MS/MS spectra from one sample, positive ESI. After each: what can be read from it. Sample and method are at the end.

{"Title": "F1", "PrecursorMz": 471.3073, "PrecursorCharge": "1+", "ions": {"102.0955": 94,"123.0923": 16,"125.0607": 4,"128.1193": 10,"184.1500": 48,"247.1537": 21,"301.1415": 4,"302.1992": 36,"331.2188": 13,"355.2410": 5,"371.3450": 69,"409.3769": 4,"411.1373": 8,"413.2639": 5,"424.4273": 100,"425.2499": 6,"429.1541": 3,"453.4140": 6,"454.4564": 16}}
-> Tentative composition C24H43N2O7+. A better scan would help confirm this. Some main peaks are unassigned, so the spectrum may be mixed. It comes off at 267 s.

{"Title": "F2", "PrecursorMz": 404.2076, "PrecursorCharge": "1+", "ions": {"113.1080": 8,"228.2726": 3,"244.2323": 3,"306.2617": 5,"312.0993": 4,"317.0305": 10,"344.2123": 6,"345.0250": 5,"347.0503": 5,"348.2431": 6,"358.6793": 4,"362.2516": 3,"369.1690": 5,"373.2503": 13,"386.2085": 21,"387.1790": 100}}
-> Tentative composition C22H30NO6+. Confidence 0.54. It comes off at 218 s.
Ranked candidates for C22H26O6 [M+NH4]+: Schisanhenol B, COc1cc2c(c(O)c1OC)-c1c(cc3c(c1OC)OCO3)CC(C)C(C)C2 0.16 | (+)Gomisin-M2, COc1cc2c(c(OC)c1OC)-c1c(cc3c(c1O)OCO3)CC(C)C(C)C2 0.05 | other 0.79
Peak formulas, by exact mass: 369.1690 = C22H25O5+ | 387.1790 = C22H27O6+

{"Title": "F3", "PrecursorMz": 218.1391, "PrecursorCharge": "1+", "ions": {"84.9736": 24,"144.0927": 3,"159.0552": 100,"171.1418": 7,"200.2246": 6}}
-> Tentative composition C10H20NO4+. Some main peaks are unassigned, so the spectrum may be mixed. It comes off at 151 s.

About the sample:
Source: Homo sapiens
Mass spectrometer: LTQ Orbitrap Velos
Study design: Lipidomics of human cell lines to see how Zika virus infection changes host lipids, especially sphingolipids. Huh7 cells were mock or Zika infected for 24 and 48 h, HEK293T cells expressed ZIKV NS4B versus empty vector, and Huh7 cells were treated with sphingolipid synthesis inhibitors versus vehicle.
Strain: Huh7 cell line
Time: 72 h
Treatment: vehicle (DMSO)
Material: cultured cells (lipid extract)
Method: positive ion mode lipidomics, LC-MS/MS
Title: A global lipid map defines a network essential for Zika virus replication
Keywords: lipidomics, Zika virus
